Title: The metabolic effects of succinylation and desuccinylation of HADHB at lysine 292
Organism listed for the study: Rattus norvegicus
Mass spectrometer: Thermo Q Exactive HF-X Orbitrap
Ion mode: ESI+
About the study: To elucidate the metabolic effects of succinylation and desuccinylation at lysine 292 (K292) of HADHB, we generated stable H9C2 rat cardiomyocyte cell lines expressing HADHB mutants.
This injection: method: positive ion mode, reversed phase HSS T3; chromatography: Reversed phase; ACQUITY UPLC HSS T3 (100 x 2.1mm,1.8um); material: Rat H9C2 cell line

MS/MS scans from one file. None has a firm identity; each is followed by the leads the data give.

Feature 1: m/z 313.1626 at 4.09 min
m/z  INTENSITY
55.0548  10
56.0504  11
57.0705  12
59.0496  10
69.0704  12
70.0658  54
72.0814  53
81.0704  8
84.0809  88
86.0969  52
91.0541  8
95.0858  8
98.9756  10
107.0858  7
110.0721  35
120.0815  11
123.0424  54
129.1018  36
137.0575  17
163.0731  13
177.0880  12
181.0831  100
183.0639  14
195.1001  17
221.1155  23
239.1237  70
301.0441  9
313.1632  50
Fragments with one fitting formula: 120.0815 C8H10N+, 110.0721 C5H8N3+, 107.0858 C8H11+, 95.0858 C7H11+, 91.0541 C7H7+, 86.0969 C5H12N+, 84.0809 C5H10N+, 81.0704 C6H9+, 72.0814 C4H10N+, 70.0658 C4H8N+, 69.0704 C5H9+, 59.0496 C3H7O+, 57.0705 C4H9+, 55.0548 C4H7+. Possible markers: 110.0721 (histidine immonium), 86.0969 (leucine or isoleucine immonium), 84.0809 (lysine or pipecolate immonium).

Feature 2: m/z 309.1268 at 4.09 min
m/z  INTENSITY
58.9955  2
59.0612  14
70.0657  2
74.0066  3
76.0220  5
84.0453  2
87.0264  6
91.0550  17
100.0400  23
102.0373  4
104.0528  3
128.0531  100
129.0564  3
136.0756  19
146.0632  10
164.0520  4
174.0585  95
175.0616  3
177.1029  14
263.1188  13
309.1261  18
Likely benzylpenilloic acid, CC1(C)SC(CNC(=O)Cc2ccccc2)NC1C(=O)O (C15H20N2O3S, [M+H]+). Likely class: Carboxylic acids and derivatives. Confidence 0.78.
Fragment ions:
309.1261: precursor
177.1029: C10H13N2O+
174.0585: C7H12NO2S+ (*CC1NC(C(=O)O)C(C)(C)S1)
146.0632: C6H12NOS+
136.0756: C8H10NO+ (*NC(=O)Cc1ccccc1)
128.0531: C6H10NS+
102.0373: C4H8NS+
100.0400: C4H6NO2+
91.0550: C7H7+ benzyl/tropylium
87.0264: C4H7S+
76.0220: C2H6NS+
59.0612: C2H7N2+
Candidates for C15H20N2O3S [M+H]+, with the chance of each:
benzylpenilloic acid, CC1(C)SC(CNC(=O)Cc2ccccc2)NC1C(=O)O: 0.78
none of these: 0.22

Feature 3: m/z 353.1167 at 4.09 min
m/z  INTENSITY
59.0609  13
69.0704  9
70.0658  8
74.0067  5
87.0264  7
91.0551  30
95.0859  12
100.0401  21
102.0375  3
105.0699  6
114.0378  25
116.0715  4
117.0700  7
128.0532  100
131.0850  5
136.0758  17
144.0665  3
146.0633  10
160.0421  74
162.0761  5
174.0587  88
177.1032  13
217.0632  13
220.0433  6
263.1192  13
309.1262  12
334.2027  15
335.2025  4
Tentatively Benzylpenicilloic acid, CC1(C)SC(C(NC(=O)Cc2ccccc2)C(=O)O)NC1C(=O)O or a related isomer (C16H20N2O5S, [M+H]+). Confidence 0.50.
Fragment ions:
220.0433: C11H10NO2S+
177.1032: C10H13N2O+
174.0587: C7H12NO2S+
162.0761: C6H12NO4+
146.0633: C6H12NOS+
136.0758: C8H10NO+
128.0532: C6H10NS+
117.0700: C9H9+
114.0378: C5H8NS+
105.0699: C8H9+
100.0401: C4H6NO2+
95.0859: C7H11+
91.0551: C7H7+
87.0264: C4H7S+
74.0067: C2H4NS+
70.0658: C4H8N+
69.0704: C5H9+
59.0609: C2H7N2+
Candidates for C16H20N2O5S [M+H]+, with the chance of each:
Benzylpenicilloic acid, CC1(C)SC(C(NC(=O)Cc2ccccc2)C(=O)O)NC1C(=O)O: 0.40
CC1(C)C(C(=O)O)N2C(=O)C(NC(=O)Cc3ccccc3)C2[SH]1O: 0.14
none of these: 0.46

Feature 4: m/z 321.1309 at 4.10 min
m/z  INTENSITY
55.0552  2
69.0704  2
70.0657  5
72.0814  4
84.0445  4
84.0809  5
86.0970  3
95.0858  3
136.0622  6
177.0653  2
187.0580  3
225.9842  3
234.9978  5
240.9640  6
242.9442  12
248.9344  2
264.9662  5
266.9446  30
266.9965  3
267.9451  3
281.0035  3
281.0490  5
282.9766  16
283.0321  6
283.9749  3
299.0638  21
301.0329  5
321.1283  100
Fragments with one fitting formula: 136.0622 C5H6N5+, 95.0858 C7H11+, 86.0970 C5H12N+, 84.0809 C5H10N+, 84.0445 C4H6NO+, 72.0814 C4H10N+, 70.0657 C4H8N+, 69.0704 C5H9+. Possible markers: 136.0622 (protonated adenine), 84.0809 (lysine or pipecolate immonium), 84.0445 (glutamate or glutamine fragment).

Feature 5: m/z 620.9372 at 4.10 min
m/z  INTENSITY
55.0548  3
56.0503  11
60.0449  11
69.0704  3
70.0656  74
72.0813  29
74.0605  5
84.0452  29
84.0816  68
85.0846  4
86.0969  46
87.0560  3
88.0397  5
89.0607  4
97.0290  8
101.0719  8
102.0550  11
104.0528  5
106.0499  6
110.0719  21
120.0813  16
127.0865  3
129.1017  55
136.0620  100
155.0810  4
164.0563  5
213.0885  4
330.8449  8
Fragments with one fitting formula: 136.0620 C5H6N5+, 120.0813 C8H10N+, 110.0719 C5H8N3+, 106.0499 C3H8NO3+, 102.0550 C4H8NO2+, 101.0719 C4H9N2O+, 97.0290 C5H5O2+, 88.0397 C3H6NO2+, 86.0969 C5H12N+, 84.0816 C5H10N+, 84.0452 C4H6NO+, 72.0813 C4H10N+, 70.0656 C4H8N+, 60.0449 C2H6NO+, 56.0503 C3H6N+. Possible markers: 136.0620 (protonated adenine), 120.0813 (phenylalanine immonium), 110.0719 (histidine immonium).

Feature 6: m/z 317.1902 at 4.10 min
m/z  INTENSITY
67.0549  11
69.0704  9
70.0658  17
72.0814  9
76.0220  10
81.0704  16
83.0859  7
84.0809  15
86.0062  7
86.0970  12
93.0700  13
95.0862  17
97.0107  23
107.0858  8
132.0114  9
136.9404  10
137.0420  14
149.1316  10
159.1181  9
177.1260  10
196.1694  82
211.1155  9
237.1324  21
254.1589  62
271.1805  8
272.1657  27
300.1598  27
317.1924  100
Ion formula probably C15H29N2O3S+. Confidence 0.88.
Fragment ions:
317.1924: precursor
254.1589: C14H24NOS+ (CH5NO2 lost)
237.1324: C14H21OS+ (CH8N2O2 lost)
211.1155: C12H19OS+
159.1181: C12H15+
137.0420: C8H9S+
132.0114: C4H6NO2S+
107.0858: C8H11+
97.0107: C5H5S+
95.0862: C7H11+
93.0700: C7H9+
86.0970: C5H12N+
86.0062: C3H4NS+
84.0809: C5H10N+
83.0859: C6H11+
81.0704: C6H9+
76.0220: C2H6NS+
72.0814: C4H10N+
70.0658: C4H8N+
69.0704: C5H9+
67.0549: C5H7+

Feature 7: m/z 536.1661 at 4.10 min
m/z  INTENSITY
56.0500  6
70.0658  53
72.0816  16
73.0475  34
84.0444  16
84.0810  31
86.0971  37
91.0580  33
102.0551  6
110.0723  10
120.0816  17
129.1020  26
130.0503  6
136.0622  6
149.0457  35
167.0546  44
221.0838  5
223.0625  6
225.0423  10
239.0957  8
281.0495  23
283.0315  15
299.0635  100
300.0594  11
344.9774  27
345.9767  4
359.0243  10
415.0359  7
Fragments with one fitting formula: 136.0622 C5H6N5+, 130.0503 C5H8NO3+, 120.0816 C8H10N+, 102.0551 C4H8NO2+, 86.0971 C5H12N+, 84.0810 C5H10N+, 84.0444 C4H6NO+, 72.0816 C4H10N+, 70.0658 C4H8N+, 56.0500 C3H6N+. Possible markers: 120.0816 (phenylalanine immonium), 86.0971 (leucine or isoleucine immonium), 84.0810 (lysine or pipecolate immonium).

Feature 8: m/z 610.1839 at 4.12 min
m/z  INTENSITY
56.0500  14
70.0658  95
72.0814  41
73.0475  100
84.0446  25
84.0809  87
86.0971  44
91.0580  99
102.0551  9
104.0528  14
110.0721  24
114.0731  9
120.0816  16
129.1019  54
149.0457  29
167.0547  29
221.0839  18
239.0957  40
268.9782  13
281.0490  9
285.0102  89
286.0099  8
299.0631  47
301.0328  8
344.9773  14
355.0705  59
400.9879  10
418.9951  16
Reads as siloxane background ion. Confidence 0.95.

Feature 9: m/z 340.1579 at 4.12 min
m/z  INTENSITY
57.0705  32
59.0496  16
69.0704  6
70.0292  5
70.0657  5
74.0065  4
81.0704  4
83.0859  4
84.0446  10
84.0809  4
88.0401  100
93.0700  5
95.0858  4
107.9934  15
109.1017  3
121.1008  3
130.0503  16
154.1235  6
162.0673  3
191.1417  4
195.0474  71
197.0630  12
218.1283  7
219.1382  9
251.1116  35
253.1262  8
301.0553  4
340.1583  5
Ion formula probably C17H26NO4S+. This spectrum alone may not be enough to confirm it. Confidence 0.51.
Fragment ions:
340.1583: precursor
253.1262: C14H21O2S+ (C3H5NO2 lost)
251.1116: C14H19O2S+ (C3H7NO2 lost)
219.1382: C14H19O2+
197.0630: C10H13O2S+
195.0474: C10H11O2S+
154.1235: C9H16NO+
130.0503: C5H8NO3+
95.0858: C7H11+
93.0700: C7H9+
88.0401: C3H6NO2+
84.0809: C5H10N+
84.0446: C4H6NO+
83.0859: C6H11+
70.0657: C4H8N+
70.0292: C3H4NO+
69.0704: C5H9+
59.0496: C3H7O+
57.0705: C4H9+

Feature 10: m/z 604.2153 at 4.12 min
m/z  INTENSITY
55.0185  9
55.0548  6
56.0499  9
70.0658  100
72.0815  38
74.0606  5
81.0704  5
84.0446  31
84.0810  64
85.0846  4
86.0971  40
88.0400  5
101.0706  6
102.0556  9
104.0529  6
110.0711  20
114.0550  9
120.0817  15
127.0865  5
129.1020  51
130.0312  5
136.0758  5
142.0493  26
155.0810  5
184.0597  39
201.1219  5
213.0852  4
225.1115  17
Fragments with one fitting formula: 120.0817 C8H10N+, 114.0550 C5H8NO2+, 102.0556 C4H8NO2+, 86.0971 C5H12N+, 84.0810 C5H10N+, 84.0446 C4H6NO+, 72.0815 C4H10N+, 70.0658 C4H8N+, 56.0499 C3H6N+, 55.0548 C4H7+, 55.0185 C3H3O+. Possible markers: 120.0817 (phenylalanine immonium), 86.0971 (leucine or isoleucine immonium), 84.0810 (lysine or pipecolate immonium).

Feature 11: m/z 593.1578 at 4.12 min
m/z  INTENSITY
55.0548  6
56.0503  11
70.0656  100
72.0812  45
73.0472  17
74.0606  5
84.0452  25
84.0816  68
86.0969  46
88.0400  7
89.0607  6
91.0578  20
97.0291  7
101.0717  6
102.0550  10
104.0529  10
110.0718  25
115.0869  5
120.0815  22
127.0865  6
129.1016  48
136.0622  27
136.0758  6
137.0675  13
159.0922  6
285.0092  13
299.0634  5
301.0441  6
Fragments with one fitting formula: 159.0922 C10H11N2+, 136.0758 C8H10NO+, 136.0622 C5H6N5+, 120.0815 C8H10N+, 115.0869 C5H11N2O+, 110.0718 C5H8N3+, 102.0550 C4H8NO2+, 101.0717 C4H9N2O+, 97.0291 C5H5O2+, 89.0607 C4H9O2+, 88.0400 C3H6NO2+, 86.0969 C5H12N+, 84.0816 C5H10N+, 84.0452 C4H6NO+, 74.0606 C3H8NO+, 72.0812 C4H10N+, 70.0656 C4H8N+, 56.0503 C3H6N+, 55.0548 C4H7+. Possible markers: 136.0622 (protonated adenine), 120.0815 (phenylalanine immonium), 110.0718 (histidine immonium).

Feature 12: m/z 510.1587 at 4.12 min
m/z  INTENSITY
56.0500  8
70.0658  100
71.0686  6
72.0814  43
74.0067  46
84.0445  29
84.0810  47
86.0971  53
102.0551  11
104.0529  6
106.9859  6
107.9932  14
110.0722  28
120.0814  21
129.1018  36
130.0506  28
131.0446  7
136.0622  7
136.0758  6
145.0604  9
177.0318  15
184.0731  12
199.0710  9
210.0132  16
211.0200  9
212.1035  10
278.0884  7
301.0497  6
Fragments with one fitting formula: 136.0758 C8H10NO+, 136.0622 C5H6N5+, 130.0506 C5H8NO3+, 120.0814 C8H10N+, 102.0551 C4H8NO2+, 86.0971 C5H12N+, 84.0810 C5H10N+, 84.0445 C4H6NO+, 72.0814 C4H10N+, 70.0658 C4H8N+, 56.0500 C3H6N+. Possible markers: 120.0814 (phenylalanine immonium), 84.0810 (lysine or pipecolate immonium), 84.0445 (glutamate or glutamine fragment).

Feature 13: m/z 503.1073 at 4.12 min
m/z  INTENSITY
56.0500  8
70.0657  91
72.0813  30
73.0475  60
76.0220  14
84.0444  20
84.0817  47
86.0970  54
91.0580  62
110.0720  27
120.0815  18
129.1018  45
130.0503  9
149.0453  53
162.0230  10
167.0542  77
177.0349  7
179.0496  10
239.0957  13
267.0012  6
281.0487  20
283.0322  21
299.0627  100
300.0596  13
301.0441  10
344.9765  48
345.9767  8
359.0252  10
Fragments with one fitting formula: 149.0453 C5H9O5+, 130.0503 C5H8NO3+, 120.0815 C8H10N+, 110.0720 C5H8N3+, 86.0970 C5H12N+, 84.0817 C5H10N+, 84.0444 C4H6NO+, 72.0813 C4H10N+, 70.0657 C4H8N+, 56.0500 C3H6N+. Possible markers: 120.0815 (phenylalanine immonium), 110.0720 (histidine immonium), 86.0970 (leucine or isoleucine immonium).

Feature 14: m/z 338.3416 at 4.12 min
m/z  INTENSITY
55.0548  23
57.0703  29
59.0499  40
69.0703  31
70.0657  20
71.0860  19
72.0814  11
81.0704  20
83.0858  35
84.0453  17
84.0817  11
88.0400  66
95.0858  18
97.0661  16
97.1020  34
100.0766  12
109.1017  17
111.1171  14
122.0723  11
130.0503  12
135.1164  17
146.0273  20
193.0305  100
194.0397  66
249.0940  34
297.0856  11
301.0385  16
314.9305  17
Ion formula probably C22H44NO+. Confidence 0.83.
Fragment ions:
135.1164: C10H15+
111.1171: C8H15+
109.1017: C8H13+
100.0766: C5H10NO+
97.1020: C7H13+
97.0661: C6H9O+
95.0858: C7H11+
84.0817: C5H10N+
84.0453: C4H6NO+
83.0858: C6H11+
81.0704: C6H9+
72.0814: C4H10N+
71.0860: C5H11+
70.0657: C4H8N+
69.0703: C5H9+
59.0499: C3H7O+
57.0703: C4H9+
55.0548: C4H7+

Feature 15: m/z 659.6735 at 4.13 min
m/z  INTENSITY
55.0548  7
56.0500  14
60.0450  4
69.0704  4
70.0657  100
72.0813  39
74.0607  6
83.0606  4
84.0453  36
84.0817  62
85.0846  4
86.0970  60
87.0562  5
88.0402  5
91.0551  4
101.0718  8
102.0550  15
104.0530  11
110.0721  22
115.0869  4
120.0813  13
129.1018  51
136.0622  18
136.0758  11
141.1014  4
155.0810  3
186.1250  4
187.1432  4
Fragments with one fitting formula: 136.0622 C5H6N5+, 120.0813 C8H10N+, 110.0721 C5H8N3+, 102.0550 C4H8NO2+, 101.0718 C4H9N2O+, 87.0562 C3H7N2O+, 86.0970 C5H12N+, 84.0817 C5H10N+, 84.0453 C4H6NO+, 74.0607 C3H8NO+, 72.0813 C4H10N+, 70.0657 C4H8N+, 56.0500 C3H6N+, 55.0548 C4H7+. Possible markers: 136.0622 (protonated adenine), 110.0721 (histidine immonium), 86.0970 (leucine or isoleucine immonium).
